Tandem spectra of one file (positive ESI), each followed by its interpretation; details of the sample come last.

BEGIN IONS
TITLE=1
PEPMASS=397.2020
117.0686 2
119.0852 41 C9H11+
129.0584 4
133.0653 5 C9H9O+
135.0805 5 C9H11O+
199.1119 2 C14H15O+
203.1033 2
207.1015 3 C12H15O3+
217.1258 3
231.0744 2
263.1299 17
397.2025 100 C24H29O5+ precursor
END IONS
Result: Tentative composition C24H29O5+. The call may need more than this one scan. (p = 0.67). RT 125 s.

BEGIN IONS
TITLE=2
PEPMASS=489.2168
147.0195 14 C5H8O3P+
321.0286 42 C11H15O7P2+
377.0933 100 C15H23O7P2+
433.1561 55 C19H31O7P2+
489.2189 71 C23H39O7P2+ precursor
END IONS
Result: Tentative composition C23H39O7P2+. Another ion of the same compound would help confirm this. (p = 0.78). RT 125 s.

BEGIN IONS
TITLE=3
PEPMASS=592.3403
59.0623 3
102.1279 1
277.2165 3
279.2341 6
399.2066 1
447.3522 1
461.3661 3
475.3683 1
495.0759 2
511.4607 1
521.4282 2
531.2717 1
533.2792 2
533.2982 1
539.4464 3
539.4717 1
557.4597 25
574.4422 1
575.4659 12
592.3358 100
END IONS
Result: Tentative composition C30H52NNaO7P+. The call may need more than this one scan. RT 126 s.

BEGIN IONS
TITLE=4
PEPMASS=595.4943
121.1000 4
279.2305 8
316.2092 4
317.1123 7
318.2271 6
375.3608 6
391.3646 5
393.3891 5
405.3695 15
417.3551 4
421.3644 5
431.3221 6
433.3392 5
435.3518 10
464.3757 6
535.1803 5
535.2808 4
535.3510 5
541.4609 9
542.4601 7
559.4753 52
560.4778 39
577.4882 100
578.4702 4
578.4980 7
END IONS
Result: Tentative composition C36H67O6+. Another ion of the same compound would help confirm this. RT 127 s.

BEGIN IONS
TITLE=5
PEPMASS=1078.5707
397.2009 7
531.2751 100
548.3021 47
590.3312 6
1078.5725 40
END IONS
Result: Tentative composition C66H80NO12+. Another ion of the same compound would help confirm this. Some main peaks are unassigned, so the spectrum may be mixed. RT 127 s.

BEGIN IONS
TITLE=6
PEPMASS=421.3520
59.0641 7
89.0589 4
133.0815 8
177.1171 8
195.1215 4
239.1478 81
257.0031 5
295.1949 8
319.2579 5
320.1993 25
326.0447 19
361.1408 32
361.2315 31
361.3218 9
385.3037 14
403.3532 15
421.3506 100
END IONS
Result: Composition C23H49O6+; not identified further. Another ion of the same compound would help confirm this. RT 128 s.

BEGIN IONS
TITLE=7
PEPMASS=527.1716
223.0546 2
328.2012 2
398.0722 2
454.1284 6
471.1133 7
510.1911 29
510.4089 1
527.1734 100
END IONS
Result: Tentative composition C23H38KO7P2+. Another ion of the same compound would help confirm this. RT 128 s.

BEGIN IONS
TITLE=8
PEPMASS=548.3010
119.0856 63 C9H11+
133.0649 20 C9H9O+
235.1478 7 C18H19+
243.1011 4 C15H15O3+
263.1283 32 C15H19O4+
307.1176 13 C16H19O6+
397.2023 33 C24H29O5+
411.1814 19 C24H27O6+
531.2745 100 C33H39O6+
548.2996 34 C33H42NO6+ precursor
END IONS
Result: Likely formula C33H38O6 ([M+NH4]+, ion C33H42NO6+). (p = 0.90). RT 129 s.

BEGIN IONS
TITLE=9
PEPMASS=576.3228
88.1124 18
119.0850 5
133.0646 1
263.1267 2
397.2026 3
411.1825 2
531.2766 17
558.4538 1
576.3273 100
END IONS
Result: Small ions: 119.0850 C9H11+, 88.1124 C5H14N+. Formula: undetermined. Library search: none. RT 129 s.

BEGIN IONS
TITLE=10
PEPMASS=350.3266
89.0608 21
133.0862 8
151.0968 100 C6H15O4+
333.3015 41 C19H41O4+
350.3271 40 C19H44NO4+ precursor
END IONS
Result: [M+NH4]+ of C19H40O4; a weak lead is 2-[2-(2-tridecoxyethoxy)ethoxy]ethanol, CCCCCCCCCCCCCOCCOCCOCCO or something close to it. Class: Organooxygen compounds. (p = 0.51). RT 133 s.
Candidates for C19H40O4 [M+NH4]+, with the chance of each: 2-[2-(2-tridecoxyethoxy)ethoxy]ethanol, CCCCCCCCCCCCCOCCOCCOCCO, p=0.51; none of these, p=0.49

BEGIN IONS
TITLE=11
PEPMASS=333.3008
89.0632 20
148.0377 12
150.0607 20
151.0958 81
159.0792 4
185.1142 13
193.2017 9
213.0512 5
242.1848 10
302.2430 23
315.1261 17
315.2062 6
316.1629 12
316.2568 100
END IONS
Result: Composition C19H41O4+; not identified further. A better scan would help confirm this. RT 136 s.

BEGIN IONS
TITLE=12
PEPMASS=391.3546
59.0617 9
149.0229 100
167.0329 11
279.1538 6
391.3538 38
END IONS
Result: Composition C21H47N2O4+; not identified further. Another ion of the same compound would help confirm this. RT 136 s.

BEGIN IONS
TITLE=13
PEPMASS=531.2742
119.0852 39 C9H11+
133.0651 8 C9H9O+
235.1494 2 C18H19+
263.1282 6 C15H19O4+
279.1226 2 C15H19O5+
307.1181 3 C16H19O6+
397.2008 10 C24H29O5+
411.1812 7 C24H27O6+
472.3028 2
531.2753 100 C33H39O6+ precursor
END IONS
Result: Tentative composition C33H39O6+. Another ion of the same compound would help confirm this. (p = 0.75). RT 139 s.

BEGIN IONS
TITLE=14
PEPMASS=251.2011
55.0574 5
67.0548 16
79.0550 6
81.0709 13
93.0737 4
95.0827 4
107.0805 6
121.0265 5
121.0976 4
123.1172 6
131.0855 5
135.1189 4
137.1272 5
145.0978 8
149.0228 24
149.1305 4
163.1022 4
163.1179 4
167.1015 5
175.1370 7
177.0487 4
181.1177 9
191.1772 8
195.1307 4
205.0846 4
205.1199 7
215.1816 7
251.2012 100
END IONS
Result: Composition C16H27O2+; not identified further. RT 141 s.

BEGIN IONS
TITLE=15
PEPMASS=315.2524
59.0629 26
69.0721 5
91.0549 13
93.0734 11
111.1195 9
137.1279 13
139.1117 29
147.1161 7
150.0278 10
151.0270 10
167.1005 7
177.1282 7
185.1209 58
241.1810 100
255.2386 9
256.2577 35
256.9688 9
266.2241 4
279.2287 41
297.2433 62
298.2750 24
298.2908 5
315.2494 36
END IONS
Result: Likely formula C18H34O4 ([M+H]+, ion C18H35O4+). RT 141 s.

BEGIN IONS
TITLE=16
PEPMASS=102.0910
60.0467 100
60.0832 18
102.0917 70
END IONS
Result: Tentative composition C5H12NO+. RT 143 s.

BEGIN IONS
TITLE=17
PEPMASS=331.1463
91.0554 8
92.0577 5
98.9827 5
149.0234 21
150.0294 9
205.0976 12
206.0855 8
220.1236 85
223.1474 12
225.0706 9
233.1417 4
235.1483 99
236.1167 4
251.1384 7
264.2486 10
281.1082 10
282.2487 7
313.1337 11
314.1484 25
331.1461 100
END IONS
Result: Mass differences fit H2O to 313.1337. Tentative formulas, best first: C18H20FN2O3+ (score 0.62, explains 78%). The first would be C18H19FN2O3 as [M+H]+. If C18H20FN2O3+: assigned ions: 313.1337 C18H18FN2O2+, 281.1082 C17H14FN2O+, 235.1483 C15H20FO+, 225.0706 C15H10FO+, 223.1474 C17H19+, 149.0234 C8H5O3+, 91.0554 C4H8FO+. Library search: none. RT 144 s.

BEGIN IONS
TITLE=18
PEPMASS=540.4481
89.0602 4
133.0856 10
177.1117 5
221.1391 2
327.2024 45 C14H31O8+
505.4258 5
523.4243 14
540.4492 100 C28H62NO8+ precursor
END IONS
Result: Likely formula C28H58O8 ([M+NH4]+, ion C28H62NO8+). (p = 0.87). RT 144 s.
Candidates for C28H58O8 [M+NH4]+, with the chance of each: CCCCCCCCCCCCCCOCCOCCOCCOCCOCCOCCOCCO, p=0.26; CCCCCCCCCCCCC(C)OCCOCCOCCOCCOCCOCCOCCO (in silico), p=0.06; none of these, p=0.68

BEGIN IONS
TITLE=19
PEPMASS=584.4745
89.0602 3 C4H9O2+
133.0860 6 C6H13O3+
177.1116 4 C8H17O4+
219.1748 29 C15H23O+
220.1770 22
221.1390 1 C10H21O5+
371.2288 27 C16H35O9+
525.3763 3
526.3760 17
549.4561 2
567.4528 12
584.4747 100 C30H66NO9+ precursor
END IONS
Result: [M+NH4]+ of C30H62O9; a weak lead is CCCCCCCCCCCCCCOCCOCCOCCOCCOCCOCCOCCOCCO or something close to it. (p = 0.68). RT 145 s.
Candidates for C30H62O9 [M+NH4]+, with the chance of each: CCCCCCCCCCCCCCOCCOCCOCCOCCOCCOCCOCCOCCO, p=0.68; none of these, p=0.32

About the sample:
Sample origin: Homo sapiens
Study design: Plasma from bariatric weight loss clinic patients with different glycemic status (normoglycemic, pre-diabetic, diabetic) and with or without neuropathy was profiled by untargeted metabolomics. The design allows comparing glycemic groups and neuropathy status.
Method: reversed-phase LC-MS positive mode QTOF
Clinical group: diabetic
Material: plasma
Neuropathy: absent
Title: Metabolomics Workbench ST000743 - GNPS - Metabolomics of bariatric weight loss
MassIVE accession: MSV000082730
